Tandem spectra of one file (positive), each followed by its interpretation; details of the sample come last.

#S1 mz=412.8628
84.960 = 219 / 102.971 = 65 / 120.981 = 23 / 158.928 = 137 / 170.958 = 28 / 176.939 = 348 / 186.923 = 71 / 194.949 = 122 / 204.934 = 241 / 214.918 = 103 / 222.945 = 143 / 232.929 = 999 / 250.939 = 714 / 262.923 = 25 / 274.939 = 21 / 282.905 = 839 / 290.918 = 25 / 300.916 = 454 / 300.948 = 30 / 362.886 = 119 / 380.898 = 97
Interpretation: Likely inorganic or metal-containing ion. Eluted at 0.9 min.

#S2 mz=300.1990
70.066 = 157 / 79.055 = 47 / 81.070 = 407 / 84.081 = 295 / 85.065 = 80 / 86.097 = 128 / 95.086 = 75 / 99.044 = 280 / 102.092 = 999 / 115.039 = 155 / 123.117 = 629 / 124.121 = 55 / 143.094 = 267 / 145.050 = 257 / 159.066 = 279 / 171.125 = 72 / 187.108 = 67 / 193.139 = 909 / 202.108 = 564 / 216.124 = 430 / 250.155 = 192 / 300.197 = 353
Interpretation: Likely magnesium adduct ion: MgC12H31NO4Na+. Eluted at 1.2 min.

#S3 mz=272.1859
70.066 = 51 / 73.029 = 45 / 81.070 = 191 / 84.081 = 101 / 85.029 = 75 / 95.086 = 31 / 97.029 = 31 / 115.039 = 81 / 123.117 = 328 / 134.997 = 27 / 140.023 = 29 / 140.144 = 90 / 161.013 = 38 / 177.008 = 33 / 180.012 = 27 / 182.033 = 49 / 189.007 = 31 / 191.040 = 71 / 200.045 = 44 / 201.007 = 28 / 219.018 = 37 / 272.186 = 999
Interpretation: Ion formula probably C14H26NO4+. Eluted at 1.2 min.
Annotated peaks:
  m/z 70.066 C4H8N+
  m/z 73.029 C3H5O2+
  m/z 81.070 C6H9+
  m/z 84.081 C5H10N+
  m/z 85.029 C4H5O2+
  m/z 95.086 C7H11+
  m/z 97.029 C5H5O2+
  m/z 115.039 C5H7O3+
  m/z 123.117 C9H15+
  m/z 140.144 C9H18N+
  m/z 272.186 C14H26NO4+ (precursor)

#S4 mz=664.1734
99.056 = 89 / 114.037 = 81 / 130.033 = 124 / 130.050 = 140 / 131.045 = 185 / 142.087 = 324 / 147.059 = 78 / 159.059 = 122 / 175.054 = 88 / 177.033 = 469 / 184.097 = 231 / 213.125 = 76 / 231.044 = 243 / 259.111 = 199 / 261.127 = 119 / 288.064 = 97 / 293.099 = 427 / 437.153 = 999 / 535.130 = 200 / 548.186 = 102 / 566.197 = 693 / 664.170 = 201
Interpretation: Neutral losses: H3PO4 to 566.197, C5H7NO3 to 535.130. By mass alone: 142.087 C7H12NO2+, 130.050 C5H8NO3+, 99.056 C4H7N2O+. Formula: undetermined. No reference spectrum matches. Eluted at 1.2 min.

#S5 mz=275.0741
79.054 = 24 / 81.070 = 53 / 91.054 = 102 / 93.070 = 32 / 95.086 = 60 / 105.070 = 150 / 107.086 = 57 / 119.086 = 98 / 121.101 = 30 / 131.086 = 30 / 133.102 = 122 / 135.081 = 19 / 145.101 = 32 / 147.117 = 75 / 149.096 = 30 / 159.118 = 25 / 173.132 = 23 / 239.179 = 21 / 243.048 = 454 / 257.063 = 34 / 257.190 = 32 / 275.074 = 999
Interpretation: Ion formula C9H16NaO8+; adduct and structure open. A better scan would help confirm this. Eluted at 1.3 min.
Annotated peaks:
  m/z 79.054 C6H7+
  m/z 81.070 C6H9+
  m/z 91.054 C7H7+
  m/z 93.070 C7H9+
  m/z 95.086 C7H11+
  m/z 105.070 C8H9+
  m/z 243.048 C8H12NaO7+
  m/z 257.063 C9H14NaO7+
  m/z 275.074 C9H16NaO8+ (precursor)

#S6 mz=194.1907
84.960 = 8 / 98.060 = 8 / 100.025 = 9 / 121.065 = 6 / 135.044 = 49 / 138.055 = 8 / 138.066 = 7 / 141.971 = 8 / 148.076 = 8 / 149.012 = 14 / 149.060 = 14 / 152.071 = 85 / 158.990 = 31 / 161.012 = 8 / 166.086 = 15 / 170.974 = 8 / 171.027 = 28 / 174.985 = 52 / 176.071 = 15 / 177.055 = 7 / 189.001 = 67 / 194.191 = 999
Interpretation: Formula: undetermined. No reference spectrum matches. Eluted at 1.4 min.

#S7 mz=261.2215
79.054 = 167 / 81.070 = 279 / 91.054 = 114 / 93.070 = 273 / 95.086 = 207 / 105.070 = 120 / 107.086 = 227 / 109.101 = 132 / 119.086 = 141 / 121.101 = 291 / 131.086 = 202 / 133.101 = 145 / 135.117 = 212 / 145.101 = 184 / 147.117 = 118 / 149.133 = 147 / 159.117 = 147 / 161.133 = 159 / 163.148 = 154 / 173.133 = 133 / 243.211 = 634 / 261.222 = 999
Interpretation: A weak lead: FA 18:3, C18H30O2, [M+H-H2O]+. Eluted at 2.1 min.
Annotated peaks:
  m/z 79.054 C6H7+
  m/z 81.070 C6H9+
  m/z 91.054 C7H7+
  m/z 93.070 C7H9+
  m/z 95.086 C7H11+
  m/z 105.070 C8H9+
  m/z 107.086 C8H11+
  m/z 109.101 C8H13+
  m/z 119.086 C9H11+
  m/z 121.101 C9H13+
  m/z 131.086 C10H11+
  m/z 133.101 C10H13+
  m/z 135.117 C10H15+
  m/z 145.101 C11H13+
  m/z 147.117 C11H15+
  m/z 149.133 C11H17+
  m/z 159.117 C12H15+
  m/z 161.133 C12H17+
  m/z 163.148 C12H19+
  m/z 173.133 C13H17+
  m/z 243.211 C18H27+
  m/z 261.222 C18H29O+ (precursor)

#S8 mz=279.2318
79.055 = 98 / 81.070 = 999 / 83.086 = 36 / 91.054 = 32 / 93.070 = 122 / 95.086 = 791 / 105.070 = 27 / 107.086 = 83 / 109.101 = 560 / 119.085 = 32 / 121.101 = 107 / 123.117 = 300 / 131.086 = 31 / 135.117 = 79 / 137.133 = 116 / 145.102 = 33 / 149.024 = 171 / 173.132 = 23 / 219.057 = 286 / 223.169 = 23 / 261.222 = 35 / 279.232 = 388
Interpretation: Ion formula C18H31O2+; adduct and structure open. Eluted at 2.8 min.
Annotated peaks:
  m/z 79.055 C6H7+
  m/z 81.070 C6H9+
  m/z 93.070 C7H9+
  m/z 95.086 C7H11+
  m/z 107.086 C8H11+
  m/z 109.101 C8H13+
  m/z 121.101 C9H13+
  m/z 123.117 C9H15+
  m/z 135.117 C10H15+
  m/z 137.133 C10H17+
  m/z 279.232 C18H31O2+ (precursor)

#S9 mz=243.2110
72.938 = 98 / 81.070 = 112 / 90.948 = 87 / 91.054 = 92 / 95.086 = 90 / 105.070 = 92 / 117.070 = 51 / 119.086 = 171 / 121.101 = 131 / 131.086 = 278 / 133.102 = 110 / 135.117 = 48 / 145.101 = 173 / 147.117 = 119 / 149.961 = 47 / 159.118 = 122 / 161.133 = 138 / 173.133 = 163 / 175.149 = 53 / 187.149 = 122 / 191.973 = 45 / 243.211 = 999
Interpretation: Ion formula probably C18H27+. Eluted at 3.3 min.
Annotated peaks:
  m/z 81.070 C6H9+
  m/z 91.054 C7H7+
  m/z 95.086 C7H11+
  m/z 105.070 C8H9+
  m/z 117.070 C9H9+
  m/z 119.086 C9H11+
  m/z 121.101 C9H13+
  m/z 131.086 C10H11+
  m/z 133.102 C10H13+
  m/z 135.117 C10H15+
  m/z 145.101 C11H13+
  m/z 147.117 C11H15+
  m/z 159.118 C12H15+
  m/z 161.133 C12H17+
  m/z 173.133 C13H17+
  m/z 175.149 C13H19+
  m/z 187.149 C14H19+
  m/z 243.211 C18H27+ (precursor)

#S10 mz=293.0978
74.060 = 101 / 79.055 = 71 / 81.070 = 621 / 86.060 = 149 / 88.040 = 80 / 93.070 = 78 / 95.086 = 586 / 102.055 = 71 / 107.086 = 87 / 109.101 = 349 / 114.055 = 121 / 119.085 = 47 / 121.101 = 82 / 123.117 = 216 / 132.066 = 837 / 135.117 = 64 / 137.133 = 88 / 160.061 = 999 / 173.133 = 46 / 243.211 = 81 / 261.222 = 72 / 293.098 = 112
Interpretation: Likely EDTA, O=C(O)CN(CCN(CC(=O)O)CC(=O)O)CC(=O)O (C10H16N2O8, [M+H]+). Eluted at 4.2 min.
Ranked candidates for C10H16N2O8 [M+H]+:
  EDTA, O=C(O)CN(CCN(CC(=O)O)CC(=O)O)CC(=O)O 0.80
  O=CC(O)N(CCN(CC(=O)O)CC(=O)O)CC(=O)O 0.04
  not listed 0.16
Annotated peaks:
  m/z 74.060 C3H8NO+
  m/z 79.055 C6H7+
  m/z 81.070 C6H9+
  m/z 86.060 C4H8NO+
  m/z 88.040 C3H6NO2+
  m/z 93.070 C7H9+
  m/z 95.086 C7H11+
  m/z 102.055 C4H8NO2+
  m/z 107.086 C8H11+
  m/z 109.101 C8H13+
  m/z 114.055 C5H8NO2+
  m/z 119.085 C9H11+
  m/z 121.101 C9H13+
  m/z 123.117 C9H15+
  m/z 132.066 C5H10NO3+
  m/z 160.061 C6H10NO4+ (piece *CCN(CC(=O)O)CC(=O)O)
  m/z 293.098 C10H17N2O8+ (precursor)

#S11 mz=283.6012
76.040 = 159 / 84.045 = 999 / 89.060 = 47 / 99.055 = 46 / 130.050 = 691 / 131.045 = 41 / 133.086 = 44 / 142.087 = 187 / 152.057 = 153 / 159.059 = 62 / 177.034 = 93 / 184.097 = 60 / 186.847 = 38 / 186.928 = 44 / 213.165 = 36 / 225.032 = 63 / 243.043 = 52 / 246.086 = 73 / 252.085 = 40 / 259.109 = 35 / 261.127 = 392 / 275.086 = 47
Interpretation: By mass alone: 76.040 C2H6NO2+. Formula: undetermined. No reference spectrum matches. Eluted at 7.2 min.

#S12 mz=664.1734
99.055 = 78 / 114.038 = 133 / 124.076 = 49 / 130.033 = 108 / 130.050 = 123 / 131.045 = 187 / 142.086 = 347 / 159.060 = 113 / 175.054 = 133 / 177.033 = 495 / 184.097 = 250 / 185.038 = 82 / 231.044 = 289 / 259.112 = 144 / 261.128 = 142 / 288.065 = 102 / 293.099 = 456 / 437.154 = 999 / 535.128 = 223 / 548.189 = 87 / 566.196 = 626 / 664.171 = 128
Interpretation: Neutral losses: H3PO4 to 566.196. By mass alone: 130.050 C5H8NO3+, 99.055 C4H7N2O+. Formula: undetermined. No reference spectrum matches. Eluted at 7.6 min.

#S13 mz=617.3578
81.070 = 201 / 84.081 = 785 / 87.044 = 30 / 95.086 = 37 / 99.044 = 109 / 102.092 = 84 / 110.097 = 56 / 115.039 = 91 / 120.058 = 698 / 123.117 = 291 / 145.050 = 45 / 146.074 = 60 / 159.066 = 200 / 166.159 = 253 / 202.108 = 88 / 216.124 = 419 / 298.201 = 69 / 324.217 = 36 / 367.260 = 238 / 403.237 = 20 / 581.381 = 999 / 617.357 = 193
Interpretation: Neutral losses: HCl to 581.381. By mass alone: 166.159 C11H20N+, 123.117 C9H15+, 115.039 C5H7O3+, 110.097 C7H12N+, 84.081 C5H10N+, 81.070 C6H9+. Possible markers: 84.081 (lysine or pipecolate immonium). Formula: undetermined. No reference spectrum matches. Eluted at 8.1 min.

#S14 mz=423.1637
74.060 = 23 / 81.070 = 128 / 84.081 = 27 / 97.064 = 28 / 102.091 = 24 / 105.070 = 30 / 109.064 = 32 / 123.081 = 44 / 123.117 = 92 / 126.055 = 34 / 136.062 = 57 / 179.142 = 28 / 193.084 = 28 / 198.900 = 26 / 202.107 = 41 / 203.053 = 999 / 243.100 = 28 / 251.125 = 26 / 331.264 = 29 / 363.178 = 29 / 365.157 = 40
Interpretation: By mass alone: 123.117 C9H15+, 81.070 C6H9+. Formula: undetermined. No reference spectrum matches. Eluted at 9.2 min.

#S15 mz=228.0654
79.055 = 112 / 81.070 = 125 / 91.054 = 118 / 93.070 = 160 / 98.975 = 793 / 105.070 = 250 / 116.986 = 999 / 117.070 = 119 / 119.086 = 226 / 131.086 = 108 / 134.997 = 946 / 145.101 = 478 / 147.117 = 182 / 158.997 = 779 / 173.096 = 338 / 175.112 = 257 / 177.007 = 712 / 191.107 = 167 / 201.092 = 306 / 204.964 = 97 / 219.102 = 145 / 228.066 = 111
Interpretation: By mass alone: 119.086 C9H11+, 117.070 C9H9+, 105.070 C8H9+, 91.054 C7H7+, 81.070 C6H9+, 79.055 C6H7+. Formula: undetermined. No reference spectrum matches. Eluted at 9.7 min.

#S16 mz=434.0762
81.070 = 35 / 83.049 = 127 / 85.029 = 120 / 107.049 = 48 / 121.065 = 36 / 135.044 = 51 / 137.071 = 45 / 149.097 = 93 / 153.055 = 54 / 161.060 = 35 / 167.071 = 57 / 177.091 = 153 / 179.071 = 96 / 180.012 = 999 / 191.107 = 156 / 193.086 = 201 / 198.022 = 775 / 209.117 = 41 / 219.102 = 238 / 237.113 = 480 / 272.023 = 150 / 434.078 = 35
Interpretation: Neutral losses: C6H10O5 to 272.023. By mass alone: 153.055 C8H9O3+, 149.097 C10H13O+, 85.029 C4H5O2+, 83.049 C5H7O+. Formula candidates: C16H20NO11S+, score 0.41. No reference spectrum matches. Eluted at 9.7 min.

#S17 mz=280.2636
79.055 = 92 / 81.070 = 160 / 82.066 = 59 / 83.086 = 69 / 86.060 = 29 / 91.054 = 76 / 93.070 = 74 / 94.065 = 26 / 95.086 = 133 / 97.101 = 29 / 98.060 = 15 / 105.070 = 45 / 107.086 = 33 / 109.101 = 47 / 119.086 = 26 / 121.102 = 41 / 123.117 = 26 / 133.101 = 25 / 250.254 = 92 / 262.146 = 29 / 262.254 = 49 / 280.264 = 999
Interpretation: A weak lead: SPB 18:2;O2, C18H35NO2, [M+H-H2O]+. Eluted at 9.8 min.
Annotated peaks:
  m/z 79.055 C6H7+
  m/z 81.070 C6H9+
  m/z 82.066 C5H8N+
  m/z 83.086 C6H11+
  m/z 86.060 C4H8NO+
  m/z 91.054 C7H7+
  m/z 93.070 C7H9+
  m/z 94.065 C6H8N+
  m/z 95.086 C7H11+
  m/z 97.101 C7H13+
  m/z 98.060 C5H8NO+
  m/z 105.070 C8H9+
  m/z 107.086 C8H11+
  m/z 109.101 C8H13+
  m/z 119.086 C9H11+
  m/z 121.102 C9H13+
  m/z 123.117 C9H15+
  m/z 133.101 C10H13+
  m/z 250.254 C17H32N+
  m/z 262.254 C18H32N+
  m/z 280.264 C18H34NO+ (precursor)

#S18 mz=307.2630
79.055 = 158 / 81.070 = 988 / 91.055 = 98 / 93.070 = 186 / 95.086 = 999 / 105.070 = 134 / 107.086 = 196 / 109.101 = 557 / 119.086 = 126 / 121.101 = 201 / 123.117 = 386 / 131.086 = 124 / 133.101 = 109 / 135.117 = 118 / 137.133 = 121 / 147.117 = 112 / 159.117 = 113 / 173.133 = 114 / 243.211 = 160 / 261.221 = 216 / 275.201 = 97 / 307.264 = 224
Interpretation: Likely formula C20H34O2 ([M+H]+, ion C20H35O2+). Eluted at 10.4 min.
Annotated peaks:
  m/z 79.055 C6H7+
  m/z 81.070 C6H9+
  m/z 91.055 C7H7+
  m/z 93.070 C7H9+
  m/z 95.086 C7H11+
  m/z 105.070 C8H9+
  m/z 107.086 C8H11+
  m/z 109.101 C8H13+
  m/z 119.086 C9H11+
  m/z 121.101 C9H13+
  m/z 123.117 C9H15+
  m/z 131.086 C10H11+
  m/z 133.101 C10H13+
  m/z 135.117 C10H15+
  m/z 137.133 C10H17+
  m/z 147.117 C11H15+
  m/z 159.117 C12H15+
  m/z 243.211 C18H27+
  m/z 261.221 C18H29O+
  m/z 307.264 C20H35O2+ (precursor)

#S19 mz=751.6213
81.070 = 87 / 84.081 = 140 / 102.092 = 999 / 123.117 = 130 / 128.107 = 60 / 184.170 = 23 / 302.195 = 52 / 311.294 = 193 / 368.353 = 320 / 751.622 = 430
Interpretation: By mass alone: 128.107 C7H14NO+, 123.117 C9H15+, 84.081 C5H10N+, 81.070 C6H9+. Formula candidates: C44H83N2O7+, score 0.19. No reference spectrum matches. Eluted at 10.5 min.

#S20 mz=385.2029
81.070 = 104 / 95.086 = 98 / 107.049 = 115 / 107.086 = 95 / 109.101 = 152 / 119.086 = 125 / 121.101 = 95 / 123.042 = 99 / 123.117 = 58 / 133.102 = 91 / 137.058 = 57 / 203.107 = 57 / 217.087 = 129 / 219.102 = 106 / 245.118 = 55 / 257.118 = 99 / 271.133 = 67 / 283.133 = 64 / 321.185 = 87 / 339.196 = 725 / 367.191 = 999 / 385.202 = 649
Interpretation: Ion formula probably C23H29O5+. Eluted at 11.6 min.
Annotated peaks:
  m/z 81.070 C6H9+
  m/z 95.086 C7H11+
  m/z 107.049 C7H7O+
  m/z 107.086 C8H11+
  m/z 109.101 C8H13+
  m/z 119.086 C9H11+
  m/z 121.101 C9H13+
  m/z 123.117 C9H15+
  m/z 133.102 C10H13+
  m/z 203.107 C13H15O2+
  m/z 217.087 C13H13O3+
  m/z 219.102 C13H15O3+
  m/z 245.118 C15H17O3+
  m/z 257.118 C16H17O3+
  m/z 271.133 C17H19O3+
  m/z 283.133 C18H19O3+
  m/z 321.185 C22H25O2+
  m/z 339.196 C22H27O3+
  m/z 367.191 C23H27O4+
  m/z 385.202 C23H29O5+ (precursor)

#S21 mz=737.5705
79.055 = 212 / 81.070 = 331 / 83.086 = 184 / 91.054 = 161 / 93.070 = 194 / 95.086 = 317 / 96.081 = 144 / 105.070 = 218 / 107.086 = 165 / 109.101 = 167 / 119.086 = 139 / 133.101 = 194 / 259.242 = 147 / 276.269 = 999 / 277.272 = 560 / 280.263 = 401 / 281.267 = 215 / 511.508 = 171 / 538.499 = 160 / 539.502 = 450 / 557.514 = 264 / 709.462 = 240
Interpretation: By mass alone: 133.101 C10H13+, 119.086 C9H11+, 109.101 C8H13+, 107.086 C8H11+, 105.070 C8H9+, 96.081 C6H10N+, 95.086 C7H11+, 93.070 C7H9+, 91.054 C7H7+, 83.086 C6H11+, 81.070 C6H9+, 79.055 C6H7+. Possible markers: 91.054 (benzyl or tropylium). Formula: undetermined. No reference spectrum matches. Eluted at 11.6 min.

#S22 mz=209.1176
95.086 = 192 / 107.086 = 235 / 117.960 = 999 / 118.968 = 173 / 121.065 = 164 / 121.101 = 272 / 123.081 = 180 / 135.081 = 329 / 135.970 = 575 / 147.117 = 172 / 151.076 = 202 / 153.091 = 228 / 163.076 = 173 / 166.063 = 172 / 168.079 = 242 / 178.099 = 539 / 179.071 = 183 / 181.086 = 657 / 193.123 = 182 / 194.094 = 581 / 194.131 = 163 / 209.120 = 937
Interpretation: Ion formula C12H17O3+; adduct and structure open. Eluted at 12.3 min.
Ranked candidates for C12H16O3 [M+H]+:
  alpha-Asarone, CC=Cc1cc(OC)c(OC)cc1OC 0.30
  Isoelemicin, CC=Cc1cc(OC)c(OC)c(OC)c1 0.19
  not listed 0.51
Annotated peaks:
  m/z 95.086 C7H11+
  m/z 107.086 C8H11+
  m/z 121.065 C8H9O+
  m/z 121.101 C9H13+
  m/z 123.081 C8H11O+
  m/z 135.081 C9H11O+
  m/z 147.117 C11H15+
  m/z 151.076 C9H11O2+
  m/z 153.091 C9H13O2+
  m/z 163.076 C10H11O2+
  m/z 166.063 C9H10O3+•
  m/z 168.079 C9H12O3+•
  m/z 178.099 C11H14O2+•
  m/z 179.071 C10H11O3+
  m/z 181.086 C10H13O3+
  m/z 194.094 C11H14O3+•

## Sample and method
Source given for the study: Solanum lycopersicum
MS platform: Q Exactive
Preparation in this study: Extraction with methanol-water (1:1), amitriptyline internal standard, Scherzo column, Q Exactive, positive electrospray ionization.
Sample metadata: method: Scherzo column, positive ESI, Q Exactive; extract: methanol-water (1:1); material: soil
Title: Tomato Endophyte Positive Mode
Keywords: Tomato, Endophyte
Repository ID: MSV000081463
